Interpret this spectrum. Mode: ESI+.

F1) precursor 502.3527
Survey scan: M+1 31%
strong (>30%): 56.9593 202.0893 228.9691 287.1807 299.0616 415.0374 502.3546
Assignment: Reads as siloxane background ion. Estimated probability 0.95. RT = 19.8 min CE 23.

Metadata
Source: Homo sapiens
MS platform: Thermo Orbitrap Exploris 240
Material: cultured fibroblast cells
Strain: HFF-hTERT fibroblasts
Time: 72 hours post infection
Treatment: HCMV infection (TB40/E-GFP)
Title: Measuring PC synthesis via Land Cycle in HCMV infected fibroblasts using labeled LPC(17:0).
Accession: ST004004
